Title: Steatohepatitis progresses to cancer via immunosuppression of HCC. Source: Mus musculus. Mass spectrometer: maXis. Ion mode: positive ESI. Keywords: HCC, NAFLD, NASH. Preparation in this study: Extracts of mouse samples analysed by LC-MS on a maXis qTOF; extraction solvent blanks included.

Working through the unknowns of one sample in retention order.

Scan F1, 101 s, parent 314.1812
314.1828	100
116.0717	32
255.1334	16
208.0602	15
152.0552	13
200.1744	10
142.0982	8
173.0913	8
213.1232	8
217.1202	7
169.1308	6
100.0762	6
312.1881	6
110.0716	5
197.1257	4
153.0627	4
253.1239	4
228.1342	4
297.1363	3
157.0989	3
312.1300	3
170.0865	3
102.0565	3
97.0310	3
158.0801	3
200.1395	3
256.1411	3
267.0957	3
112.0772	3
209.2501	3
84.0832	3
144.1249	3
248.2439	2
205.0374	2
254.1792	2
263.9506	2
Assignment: Low-mass fragments fit 173.0913 C7H13N2O3+, 100.0762 C5H10NO+. No formula scored well. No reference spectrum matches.

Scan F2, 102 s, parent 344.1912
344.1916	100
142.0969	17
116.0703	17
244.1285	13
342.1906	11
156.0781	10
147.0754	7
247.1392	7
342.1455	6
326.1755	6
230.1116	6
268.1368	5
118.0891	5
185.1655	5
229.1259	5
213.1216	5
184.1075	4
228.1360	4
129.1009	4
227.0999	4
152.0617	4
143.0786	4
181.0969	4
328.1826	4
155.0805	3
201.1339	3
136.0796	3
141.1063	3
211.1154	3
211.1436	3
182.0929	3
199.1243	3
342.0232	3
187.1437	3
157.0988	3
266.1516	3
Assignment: Low-mass fragments fit 142.0969 C6H12N3O+, 116.0703 C5H10NO2+. No formula scored well. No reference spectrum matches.

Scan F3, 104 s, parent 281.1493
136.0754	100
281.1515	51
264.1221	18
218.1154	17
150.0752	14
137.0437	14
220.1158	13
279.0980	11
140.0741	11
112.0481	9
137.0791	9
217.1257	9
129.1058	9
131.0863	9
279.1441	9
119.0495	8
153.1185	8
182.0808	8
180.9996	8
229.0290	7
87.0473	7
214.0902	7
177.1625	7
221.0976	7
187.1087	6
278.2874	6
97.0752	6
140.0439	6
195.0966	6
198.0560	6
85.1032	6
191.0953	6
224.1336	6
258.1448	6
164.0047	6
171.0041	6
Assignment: C14H21N2O4+; most likely C14H20N2O4 as [M+H]+. No structure assigned. Class: Carboxylic acids and derivatives. Confidence 0.85.
Candidates for C14H20N2O4 [M+H]+, with the chance of each: 5% CCCC(NC(=O)C(N)Cc1ccc(O)cc1)C(=O)O (in silico); 4% Tyrosyl-Valine, CC(C)C(NC(=O)C(N)Cc1ccc(O)cc1)C(=O)O; 3% CCCC(N)C(=O)NC(Cc1ccc(O)cc1)C(=O)O; 88% not listed
Assigned peaks: 97.0752 C5H9N2+ loss of C9H12O4; 119.0495 C8H7O+ loss of C6H14N2O3; 131.0863 C10H11+ loss of C4H10N2O4; 136.0754 C8H10NO+ loss of C6H11NO3; 182.0808 C9H12NO3+ loss of C5H9NO; 187.1087 C8H15N2O3+ loss of C6H6O; 264.1221 C14H18NO4+ loss of NH3; 281.1515 C14H21N2O4+ (precursor)

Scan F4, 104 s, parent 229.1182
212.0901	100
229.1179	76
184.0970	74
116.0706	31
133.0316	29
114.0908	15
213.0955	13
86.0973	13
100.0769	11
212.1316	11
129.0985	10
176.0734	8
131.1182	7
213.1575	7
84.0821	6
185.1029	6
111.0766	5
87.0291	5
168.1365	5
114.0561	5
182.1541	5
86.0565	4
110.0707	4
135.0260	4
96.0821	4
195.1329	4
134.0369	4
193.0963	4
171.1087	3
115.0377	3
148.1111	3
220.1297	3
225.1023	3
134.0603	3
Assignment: Ion formula C10H17N2O4+; adduct and structure open. This scan alone may not settle the call.

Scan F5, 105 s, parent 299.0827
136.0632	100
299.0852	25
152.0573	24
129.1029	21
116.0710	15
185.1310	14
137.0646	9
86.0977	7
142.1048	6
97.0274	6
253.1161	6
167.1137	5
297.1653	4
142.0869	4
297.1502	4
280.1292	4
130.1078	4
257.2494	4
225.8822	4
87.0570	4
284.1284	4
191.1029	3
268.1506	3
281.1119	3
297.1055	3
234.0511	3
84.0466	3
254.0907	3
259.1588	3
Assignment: Low-mass fragments fit 129.1029 C6H13N2O+, 116.0710 C5H10NO2+. No formula scored well. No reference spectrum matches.

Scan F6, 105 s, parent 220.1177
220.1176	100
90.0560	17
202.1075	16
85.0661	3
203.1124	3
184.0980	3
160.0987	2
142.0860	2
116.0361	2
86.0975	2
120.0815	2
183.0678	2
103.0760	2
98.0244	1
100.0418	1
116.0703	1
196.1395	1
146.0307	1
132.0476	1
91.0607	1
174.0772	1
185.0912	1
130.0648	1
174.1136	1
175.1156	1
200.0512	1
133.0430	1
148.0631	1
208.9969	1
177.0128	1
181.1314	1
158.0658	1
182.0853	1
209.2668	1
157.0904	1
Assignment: Likely pantothenic acid, CC(C)(CO)C(O)C(=O)NCCC(=O)O (C9H17NO5, [M+H]+). Class: Organooxygen compounds. This scan alone may not settle the call. Confidence 0.87.
Candidates for C9H17NO5 [M+H]+, with the chance of each: 87% pantothenic acid, CC(C)(CO)C(O)C(=O)NCCC(=O)O; 13% not listed
Assigned peaks: 86.0975 C5H12N+ loss of C4H6O5; 90.0560 C3H8NO2+ loss of C6H10O3; 98.0244 C4H4NO2+ loss of C5H14O3; 103.0760 C5H11O2+ (*C(O)C(C)(C)CO); 116.0703 C5H10NO2+ loss of C4H8O3; 120.0815 C8H10N+ loss of CH8O5; 130.0648 C9H8N+ loss of H10O5; 142.0860 C7H12NO2+ loss of C2H6O3; 174.0772 C7H12NO4+ loss of C2H6O; 184.0980 C9H14NO3+ loss of 2 H2O; 202.1075 C9H16NO4+ loss of H2O; 220.1176 C9H18NO5+ (precursor)

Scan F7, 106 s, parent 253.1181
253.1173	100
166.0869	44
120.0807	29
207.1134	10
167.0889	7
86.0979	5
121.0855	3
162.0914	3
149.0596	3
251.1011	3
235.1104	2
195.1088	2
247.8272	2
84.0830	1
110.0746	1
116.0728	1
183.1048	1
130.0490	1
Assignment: Likely Ser-phe, NC(CO)C(=O)NC(Cc1ccccc1)C(=O)O or a close isomer (C12H16N2O4, [M+H]+). Class: Carboxylic acids and derivatives. Confidence 0.87.
Candidates for C12H16N2O4 [M+H]+, with the chance of each: 87% Ser-phe, NC(CO)C(=O)NC(Cc1ccccc1)C(=O)O; 13% not listed
Assigned peaks: 120.0807 C8H10N+ loss of C4H7NO4; 149.0596 C9H9O2+ loss of C3H8N2O2; 162.0914 C10H12NO+ loss of C2H5NO3; 166.0869 C9H12NO2+ loss of C3H5NO2; 207.1134 C11H15N2O2+ loss of CH2O2; 253.1173 C12H17N2O4+ (precursor)

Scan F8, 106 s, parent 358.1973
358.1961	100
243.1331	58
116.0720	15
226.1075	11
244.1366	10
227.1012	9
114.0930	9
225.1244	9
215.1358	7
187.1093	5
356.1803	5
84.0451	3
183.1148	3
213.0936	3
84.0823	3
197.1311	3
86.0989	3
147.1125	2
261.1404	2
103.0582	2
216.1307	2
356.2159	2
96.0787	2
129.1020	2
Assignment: Tentative composition C16H28N3O6+. This scan alone may not settle the call. Confidence 0.78.
Candidates for C16H27N3O6 [M+H]+, with the chance of each: 11% Pro-Glu-Ile, CCC(C)C(NC(=O)C(CCC(=O)O)NC(=O)C1CCCN1)C(=O)O; 89% not listed
Assigned peaks: 84.0451 C4H6NO+; 225.1244 C11H17N2O3+ loss of C5H11NO3; 226.1075 C11H16NO4+ loss of C5H12N2O2; 243.1331 C11H19N2O4+ loss of C5H9NO2; 358.1961 C16H28N3O6+ (precursor)

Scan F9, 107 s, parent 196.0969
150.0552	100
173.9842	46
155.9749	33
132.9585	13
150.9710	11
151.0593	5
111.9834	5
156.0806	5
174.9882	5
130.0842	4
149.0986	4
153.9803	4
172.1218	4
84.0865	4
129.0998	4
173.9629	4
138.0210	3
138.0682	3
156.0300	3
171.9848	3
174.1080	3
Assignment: Ion formula C10H14NO3+; adduct and structure open. Much of the strong signal is not assigned to this ion.

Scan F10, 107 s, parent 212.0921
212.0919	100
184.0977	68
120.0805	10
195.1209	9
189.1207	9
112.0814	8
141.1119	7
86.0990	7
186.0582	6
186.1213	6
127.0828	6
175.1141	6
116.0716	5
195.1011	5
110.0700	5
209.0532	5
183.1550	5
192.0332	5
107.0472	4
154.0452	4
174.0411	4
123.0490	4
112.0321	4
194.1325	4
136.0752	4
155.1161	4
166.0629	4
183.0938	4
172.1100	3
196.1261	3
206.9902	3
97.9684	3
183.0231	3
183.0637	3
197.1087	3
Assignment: Tentative composition C10H14NO4+. Confidence 0.57.
Assigned peaks: 116.0716 C5H10NO2+ loss of C5H4O2; 120.0805 C8H10N+ loss of C2H4O4; 136.0752 C8H10NO+ loss of C2H4O3; 184.0977 C9H14NO3+ loss of CO; 212.0919 C10H14NO4+ (precursor)

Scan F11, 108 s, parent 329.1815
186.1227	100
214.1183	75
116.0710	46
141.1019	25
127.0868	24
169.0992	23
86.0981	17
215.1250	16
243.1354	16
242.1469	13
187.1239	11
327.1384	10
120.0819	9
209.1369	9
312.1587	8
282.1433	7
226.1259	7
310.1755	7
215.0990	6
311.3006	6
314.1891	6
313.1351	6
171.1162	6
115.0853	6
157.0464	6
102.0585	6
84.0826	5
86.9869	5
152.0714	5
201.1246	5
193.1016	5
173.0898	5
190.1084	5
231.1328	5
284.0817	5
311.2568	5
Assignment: C14H25N4O5+; most likely C14H24N4O5 as [M+H]+. No structure assigned. This scan alone may not settle the call. Confidence 0.86.
Assigned peaks: 116.0710 C5H10NO2+; 127.0868 C6H11N2O+; 141.1019 C7H13N2O+ loss of C7H12N2O4; 152.0714 C8H10NO2+ loss of C6H15N3O3; 190.1084 C8H16NO4+ loss of C6H9N3O; 201.1246 C9H17N2O3+ loss of C5H8N2O2; 214.1183 C9H16N3O3+ loss of C5H9NO2; 231.1328 C10H19N2O4+ loss of C4H6N2O; 243.1354 C11H19N2O4+ loss of C3H6N2O

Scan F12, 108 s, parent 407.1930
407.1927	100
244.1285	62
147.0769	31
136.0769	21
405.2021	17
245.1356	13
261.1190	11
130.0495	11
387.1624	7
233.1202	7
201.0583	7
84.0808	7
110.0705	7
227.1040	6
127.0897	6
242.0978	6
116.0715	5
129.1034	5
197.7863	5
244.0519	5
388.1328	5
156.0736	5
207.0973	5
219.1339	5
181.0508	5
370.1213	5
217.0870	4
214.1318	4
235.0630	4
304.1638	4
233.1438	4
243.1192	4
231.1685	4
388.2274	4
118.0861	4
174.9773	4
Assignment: Tentative composition C19H27N4O6+. The call may need more than this one scan. Confidence 0.53.
Assigned peaks: 84.0808 C5H10N+; 110.0705 C5H8N3+; 116.0715 C5H10NO2+; 118.0861 C5H12NO2+; 130.0495 C5H8NO3+; 147.0769 C5H11N2O3+; 207.0973 C7H15N2O5+; 217.0870 C13H13O3+ loss of C6H14N4O3; 219.1339 C9H19N2O4+ loss of C10H8N2O2; 227.1040 C10H15N2O4+ loss of C9H12N2O2; 233.1202 C17H15N+•; 242.0978 C18H12N+ loss of CH15N3O6; 244.1285 C10H18N3O4+ loss of C9H9NO2; 261.1190 C9H17N4O5+ loss of C10H10O; 407.1927 C19H27N4O6+ (precursor)

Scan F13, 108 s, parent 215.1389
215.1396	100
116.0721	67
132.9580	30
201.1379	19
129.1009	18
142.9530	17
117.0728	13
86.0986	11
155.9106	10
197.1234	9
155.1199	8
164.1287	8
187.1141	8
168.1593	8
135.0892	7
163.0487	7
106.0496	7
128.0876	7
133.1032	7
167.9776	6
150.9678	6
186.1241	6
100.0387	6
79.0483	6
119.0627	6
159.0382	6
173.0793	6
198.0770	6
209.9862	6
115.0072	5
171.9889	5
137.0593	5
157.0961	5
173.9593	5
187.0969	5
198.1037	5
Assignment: Ion formula C10H19N2O3+; adduct and structure open. This scan alone may not settle the call.

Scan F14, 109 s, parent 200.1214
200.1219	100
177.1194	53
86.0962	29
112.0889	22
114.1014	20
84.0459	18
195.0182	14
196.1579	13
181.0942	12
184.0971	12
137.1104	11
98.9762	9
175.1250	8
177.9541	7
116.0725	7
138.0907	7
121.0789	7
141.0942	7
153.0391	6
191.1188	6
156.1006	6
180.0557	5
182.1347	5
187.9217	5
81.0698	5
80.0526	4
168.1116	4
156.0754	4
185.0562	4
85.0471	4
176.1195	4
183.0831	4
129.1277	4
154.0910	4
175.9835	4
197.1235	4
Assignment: Low-mass fragments fit 129.1277 C8H17O+, 86.0962 C5H12N+, 81.0698 C6H9+. Possible markers: 86.0962 (leucine or isoleucine immonium). No formula scored well. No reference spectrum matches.

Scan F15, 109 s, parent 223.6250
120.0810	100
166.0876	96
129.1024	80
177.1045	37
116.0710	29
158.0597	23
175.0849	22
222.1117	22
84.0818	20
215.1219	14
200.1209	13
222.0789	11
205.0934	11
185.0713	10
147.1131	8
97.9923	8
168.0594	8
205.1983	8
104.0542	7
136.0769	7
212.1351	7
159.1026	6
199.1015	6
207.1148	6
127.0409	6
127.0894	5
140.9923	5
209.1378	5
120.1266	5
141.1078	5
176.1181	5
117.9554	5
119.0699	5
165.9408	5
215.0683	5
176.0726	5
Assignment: No formula scored well. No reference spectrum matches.

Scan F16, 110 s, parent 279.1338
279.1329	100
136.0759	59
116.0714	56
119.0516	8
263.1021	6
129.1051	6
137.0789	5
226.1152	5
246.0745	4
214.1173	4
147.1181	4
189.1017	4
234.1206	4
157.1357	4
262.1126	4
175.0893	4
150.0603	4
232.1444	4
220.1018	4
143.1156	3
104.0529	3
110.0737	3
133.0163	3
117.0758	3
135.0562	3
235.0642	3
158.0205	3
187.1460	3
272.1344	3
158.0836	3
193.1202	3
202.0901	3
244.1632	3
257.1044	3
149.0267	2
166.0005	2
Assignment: Likely tyrosyl-proline, NC(Cc1ccc(O)cc1)C(=O)N1CCCC1C(=O)O or a close isomer (C14H18N2O4, [M+H]+). Class: Carboxylic acids and derivatives. Confidence 0.74.
Candidates for C14H18N2O4 [M+H]+, with the chance of each: 43% tyrosyl-proline, NC(Cc1ccc(O)cc1)C(=O)N1CCCC1C(=O)O; 57% not listed
Assigned peaks: 116.0714 C5H10NO2+ loss of C9H9NO2; 135.0562 C7H7N2O+ loss of C7H12O3; 136.0759 C8H10NO+ loss of C6H9NO3; 189.1017 C11H13N2O+ loss of C3H6O3; 263.1021 C13H15N2O4+ loss of CH4; 279.1329 C14H19N2O4+ (precursor)
